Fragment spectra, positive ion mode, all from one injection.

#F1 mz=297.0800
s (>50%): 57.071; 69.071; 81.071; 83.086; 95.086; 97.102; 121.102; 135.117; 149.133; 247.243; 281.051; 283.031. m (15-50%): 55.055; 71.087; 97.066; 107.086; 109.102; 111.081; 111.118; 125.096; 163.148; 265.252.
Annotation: Fragments with one fitting formula: 121.102 C9H13+, 111.118 C8H15+, 111.081 C7H11O+, 109.102 C8H13+, 107.086 C8H11+, 97.102 C7H13+, 97.066 C6H9O+, 95.086 C7H11+, 83.086 C6H11+, 81.071 C6H9+, 69.071 C5H9+. No confident formula. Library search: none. Retention 3.4 min.

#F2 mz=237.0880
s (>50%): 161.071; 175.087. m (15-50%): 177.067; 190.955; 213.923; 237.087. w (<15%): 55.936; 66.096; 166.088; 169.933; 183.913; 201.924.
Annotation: Likely formula C11H12N2O4 ([M+H]+, ion C11H13N2O4+). This scan alone may not settle the call. Confidence 0.79. Retention 3.1 min.
Peak formulas, by exact mass: 161.071: C9H9N2O+ (loss of C2H4O3); 166.088: C9H12NO2+ (loss of C2HNO2); 175.087: C10H11N2O+ (loss of CH2O3); 177.067: C9H9N2O2+ (loss of C2H4O2); 237.087: precursor

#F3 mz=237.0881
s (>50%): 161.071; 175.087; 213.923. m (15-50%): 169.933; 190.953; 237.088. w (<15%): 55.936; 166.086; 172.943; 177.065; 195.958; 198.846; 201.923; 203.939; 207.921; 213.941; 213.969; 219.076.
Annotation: Likely formula C11H12N2O4 ([M+H]+, ion C11H13N2O4+). This scan alone may not settle the call. Confidence 0.79. Retention 3.2 min.
Peak formulas, by exact mass: 161.071: C9H9N2O+ (loss of C2H4O3); 175.087: C10H11N2O+ (loss of CH2O3); 237.088: precursor

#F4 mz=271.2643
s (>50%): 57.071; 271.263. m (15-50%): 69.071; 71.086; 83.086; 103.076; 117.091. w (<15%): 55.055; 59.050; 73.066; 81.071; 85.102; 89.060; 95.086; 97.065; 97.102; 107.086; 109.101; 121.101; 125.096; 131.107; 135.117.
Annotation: Fragments with one fitting formula: 131.107 C7H15O2+, 117.091 C6H13O2+, 103.076 C5H11O2+, 97.102 C7H13+, 89.060 C4H9O2+, 85.102 C6H13+, 83.086 C6H11+, 73.066 C4H9O+, 71.086 C5H11+, 69.071 C5H9+. No confident formula. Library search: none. Retention 3.3 min.

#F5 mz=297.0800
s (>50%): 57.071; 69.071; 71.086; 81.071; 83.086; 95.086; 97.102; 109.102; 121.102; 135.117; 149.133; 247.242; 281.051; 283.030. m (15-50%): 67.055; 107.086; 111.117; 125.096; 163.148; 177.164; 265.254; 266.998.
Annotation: Fragments with one fitting formula: 121.102 C9H13+, 111.117 C8H15+, 109.102 C8H13+, 107.086 C8H11+, 97.102 C7H13+, 95.086 C7H11+, 83.086 C6H11+, 81.071 C6H9+, 71.086 C5H11+. No confident formula. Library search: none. Retention 3.4 min.

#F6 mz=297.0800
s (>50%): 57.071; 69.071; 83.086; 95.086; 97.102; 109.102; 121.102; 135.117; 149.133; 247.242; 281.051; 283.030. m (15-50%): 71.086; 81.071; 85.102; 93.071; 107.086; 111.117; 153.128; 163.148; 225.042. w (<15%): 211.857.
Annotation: Fragments with one fitting formula: 121.102 C9H13+, 111.117 C8H15+, 109.102 C8H13+, 107.086 C8H11+, 97.102 C7H13+, 95.086 C7H11+, 93.071 C7H9+, 85.102 C6H13+, 83.086 C6H11+, 81.071 C6H9+, 71.086 C5H11+. No confident formula. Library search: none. Retention 3.3 min.

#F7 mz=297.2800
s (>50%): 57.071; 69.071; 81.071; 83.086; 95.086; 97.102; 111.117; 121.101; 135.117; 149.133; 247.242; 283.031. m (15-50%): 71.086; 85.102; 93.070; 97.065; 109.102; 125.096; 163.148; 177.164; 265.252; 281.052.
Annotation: Ion formula C19H37O2+; adduct and structure open. Likely class: Fatty Acyls. Confidence 1.00. Retention 3.3 min.
Peak formulas, by exact mass: 57.071: C4H9+; 69.071: C5H9+; 71.086: C5H11+; 81.071: C6H9+; 83.086: C6H11+; 85.102: C6H13+; 93.070: C7H9+; 95.086: C7H11+; 97.065: C6H9O+; 97.102: C7H13+; 109.102: C8H13+; 111.117: C8H15+; 121.101: C9H13+; 125.096: C8H13O+; 135.117: C10H15+; 149.133: C11H17+; 163.148: C12H19+

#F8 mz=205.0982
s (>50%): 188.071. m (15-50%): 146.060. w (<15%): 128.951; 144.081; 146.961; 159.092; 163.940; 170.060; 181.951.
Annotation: Ion formula probably C11H13N2O2+. The call may need more than this one scan. Retention 3.3 min.

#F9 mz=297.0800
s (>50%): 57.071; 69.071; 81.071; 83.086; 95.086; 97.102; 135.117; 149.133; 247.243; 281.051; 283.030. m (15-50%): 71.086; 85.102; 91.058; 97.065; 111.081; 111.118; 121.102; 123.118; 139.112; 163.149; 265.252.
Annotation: Fragments with one fitting formula: 139.112 C9H15O+, 135.117 C10H15+, 123.118 C9H15+, 121.102 C9H13+, 111.118 C8H15+, 111.081 C7H11O+, 97.102 C7H13+, 97.065 C6H9O+, 95.086 C7H11+, 85.102 C6H13+, 83.086 C6H11+, 81.071 C6H9+, 71.086 C5H11+, 69.071 C5H9+. No confident formula. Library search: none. Retention 3.2 min.

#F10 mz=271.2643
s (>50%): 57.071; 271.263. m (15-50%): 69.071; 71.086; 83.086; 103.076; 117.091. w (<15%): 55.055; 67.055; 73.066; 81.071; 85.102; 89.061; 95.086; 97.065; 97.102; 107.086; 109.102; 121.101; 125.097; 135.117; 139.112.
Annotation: Fragments with one fitting formula: 117.091 C6H13O2+, 103.076 C5H11O2+, 97.102 C7H13+, 89.061 C4H9O2+, 85.102 C6H13+, 83.086 C6H11+, 73.066 C4H9O+, 71.086 C5H11+, 69.071 C5H9+, 67.055 C5H7+. No confident formula. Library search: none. Retention 3.4 min.

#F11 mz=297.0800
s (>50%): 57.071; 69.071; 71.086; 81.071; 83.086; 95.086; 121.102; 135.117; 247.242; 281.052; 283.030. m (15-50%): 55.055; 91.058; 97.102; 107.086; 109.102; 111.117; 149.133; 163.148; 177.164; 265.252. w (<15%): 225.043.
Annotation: Fragments with one fitting formula: 121.102 C9H13+, 111.117 C8H15+, 109.102 C8H13+, 107.086 C8H11+, 97.102 C7H13+, 95.086 C7H11+, 83.086 C6H11+, 81.071 C6H9+, 71.086 C5H11+. No confident formula. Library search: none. Retention 3.3 min.

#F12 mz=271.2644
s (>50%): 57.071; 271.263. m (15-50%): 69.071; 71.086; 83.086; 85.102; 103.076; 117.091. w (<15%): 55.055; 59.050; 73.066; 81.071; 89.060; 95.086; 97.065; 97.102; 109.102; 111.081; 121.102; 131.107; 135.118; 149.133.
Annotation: Fragments with one fitting formula: 131.107 C7H15O2+, 117.091 C6H13O2+, 103.076 C5H11O2+, 97.102 C7H13+, 89.060 C4H9O2+, 85.102 C6H13+, 83.086 C6H11+, 73.066 C4H9O+, 71.086 C5H11+. No confident formula. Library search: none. Retention 3.2 min.

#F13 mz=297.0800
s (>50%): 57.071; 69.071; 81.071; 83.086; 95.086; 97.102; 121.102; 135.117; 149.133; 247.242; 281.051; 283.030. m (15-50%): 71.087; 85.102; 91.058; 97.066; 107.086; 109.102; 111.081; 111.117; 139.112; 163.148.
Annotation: Fragments with one fitting formula: 139.112 C9H15O+, 135.117 C10H15+, 121.102 C9H13+, 111.117 C8H15+, 111.081 C7H11O+, 109.102 C8H13+, 107.086 C8H11+, 97.102 C7H13+, 97.066 C6H9O+, 95.086 C7H11+, 85.102 C6H13+, 83.086 C6H11+, 81.071 C6H9+. No confident formula. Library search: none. Retention 3.2 min.

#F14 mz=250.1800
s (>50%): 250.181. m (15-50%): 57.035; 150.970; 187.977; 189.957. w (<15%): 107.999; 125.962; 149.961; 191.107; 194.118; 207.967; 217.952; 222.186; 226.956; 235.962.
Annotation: Precursor loses CO to 222.186, C4H8 to 194.118, C3H9N to 191.107. No confident formula. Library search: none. Retention 3.3 min.

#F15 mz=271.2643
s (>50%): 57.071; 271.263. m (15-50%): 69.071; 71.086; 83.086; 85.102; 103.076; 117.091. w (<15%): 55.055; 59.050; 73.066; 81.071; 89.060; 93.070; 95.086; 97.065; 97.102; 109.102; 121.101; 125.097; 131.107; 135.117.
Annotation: Fragments with one fitting formula: 131.107 C7H15O2+, 117.091 C6H13O2+, 103.076 C5H11O2+, 97.102 C7H13+, 89.060 C4H9O2+, 85.102 C6H13+, 83.086 C6H11+, 73.066 C4H9O+, 71.086 C5H11+, 59.050 C3H7O+. No confident formula. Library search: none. Retention 3.4 min.

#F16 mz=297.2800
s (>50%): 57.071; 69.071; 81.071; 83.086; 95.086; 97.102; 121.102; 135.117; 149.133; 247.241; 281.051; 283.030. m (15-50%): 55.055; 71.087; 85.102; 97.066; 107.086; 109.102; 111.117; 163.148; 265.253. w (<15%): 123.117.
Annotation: Ion formula C19H37O2+; adduct and structure open. Confidence 1.00. Retention 3.3 min.
Peak formulas, by exact mass: 55.055: C4H7+; 57.071: C4H9+; 69.071: C5H9+; 71.087: C5H11+; 81.071: C6H9+; 83.086: C6H11+; 85.102: C6H13+; 95.086: C7H11+; 97.066: C6H9O+; 97.102: C7H13+; 107.086: C8H11+; 109.102: C8H13+; 111.117: C8H15+; 121.102: C9H13+; 123.117: C9H15+; 135.117: C10H15+; 149.133: C11H17+; 163.148: C12H19+; 265.253: C18H33O+ (loss of CH4O)

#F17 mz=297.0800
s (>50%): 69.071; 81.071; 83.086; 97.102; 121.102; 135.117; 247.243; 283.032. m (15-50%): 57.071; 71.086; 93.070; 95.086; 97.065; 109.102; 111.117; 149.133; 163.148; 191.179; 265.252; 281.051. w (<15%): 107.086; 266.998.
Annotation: Fragments with one fitting formula: 135.117 C10H15+, 121.102 C9H13+, 111.117 C8H15+, 109.102 C8H13+, 107.086 C8H11+, 97.102 C7H13+, 97.065 C6H9O+, 95.086 C7H11+, 93.070 C7H9+, 83.086 C6H11+, 81.071 C6H9+, 71.086 C5H11+. No confident formula. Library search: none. Retention 3.1 min.

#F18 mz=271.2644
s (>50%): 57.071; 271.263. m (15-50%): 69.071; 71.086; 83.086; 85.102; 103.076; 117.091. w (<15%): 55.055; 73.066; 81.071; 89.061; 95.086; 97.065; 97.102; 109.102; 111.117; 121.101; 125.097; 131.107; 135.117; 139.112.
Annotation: Fragments with one fitting formula: 117.091 C6H13O2+, 111.117 C8H15+, 103.076 C5H11O2+, 97.102 C7H13+, 89.061 C4H9O2+, 85.102 C6H13+, 83.086 C6H11+, 73.066 C4H9O+, 71.086 C5H11+. No confident formula. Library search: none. Retention 3.3 min.

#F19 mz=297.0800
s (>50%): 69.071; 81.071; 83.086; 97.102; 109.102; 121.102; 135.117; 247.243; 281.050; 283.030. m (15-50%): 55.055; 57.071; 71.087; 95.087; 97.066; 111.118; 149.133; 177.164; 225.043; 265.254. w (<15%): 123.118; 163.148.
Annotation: Fragments with one fitting formula: 123.118 C9H15+, 121.102 C9H13+, 111.118 C8H15+, 109.102 C8H13+, 97.102 C7H13+, 97.066 C6H9O+, 83.086 C6H11+. No confident formula. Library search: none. Retention 3.3 min.

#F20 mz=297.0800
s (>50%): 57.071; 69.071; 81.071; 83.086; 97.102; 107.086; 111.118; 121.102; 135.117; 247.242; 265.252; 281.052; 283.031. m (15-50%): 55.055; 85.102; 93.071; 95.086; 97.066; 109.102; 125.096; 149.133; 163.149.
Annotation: Fragments with one fitting formula: 135.117 C10H15+, 121.102 C9H13+, 111.118 C8H15+, 109.102 C8H13+, 107.086 C8H11+, 97.102 C7H13+, 97.066 C6H9O+, 95.086 C7H11+, 93.071 C7H9+, 85.102 C6H13+, 83.086 C6H11+, 81.071 C6H9+. No confident formula. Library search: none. Retention 3.1 min.

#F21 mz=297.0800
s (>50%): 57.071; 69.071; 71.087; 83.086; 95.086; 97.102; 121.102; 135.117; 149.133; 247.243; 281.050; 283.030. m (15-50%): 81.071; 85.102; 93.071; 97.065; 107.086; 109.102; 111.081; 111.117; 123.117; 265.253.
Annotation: Fragments with one fitting formula: 123.117 C9H15+, 121.102 C9H13+, 111.117 C8H15+, 111.081 C7H11O+, 109.102 C8H13+, 107.086 C8H11+, 97.102 C7H13+, 97.065 C6H9O+, 95.086 C7H11+, 93.071 C7H9+, 85.102 C6H13+, 83.086 C6H11+, 81.071 C6H9+, 69.071 C5H9+. No confident formula. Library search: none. Retention 3.3 min.

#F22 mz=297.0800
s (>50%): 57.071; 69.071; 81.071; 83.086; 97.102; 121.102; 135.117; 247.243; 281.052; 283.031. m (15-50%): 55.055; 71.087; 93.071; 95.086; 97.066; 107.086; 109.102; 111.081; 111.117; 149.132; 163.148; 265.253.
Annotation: Fragments with one fitting formula: 135.117 C10H15+, 121.102 C9H13+, 111.117 C8H15+, 111.081 C7H11O+, 109.102 C8H13+, 107.086 C8H11+, 97.102 C7H13+, 97.066 C6H9O+, 95.086 C7H11+, 93.071 C7H9+, 83.086 C6H11+, 81.071 C6H9+, 69.071 C5H9+. No confident formula. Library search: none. Retention 3.2 min.

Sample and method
Organism: Streptomyces coelicolor
MS platform: Diones UltiMate 3000
Preparation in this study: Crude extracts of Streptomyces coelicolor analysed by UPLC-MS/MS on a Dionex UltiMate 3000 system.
Study: Streptomyces data August 2019
Keywords: Streptomyces
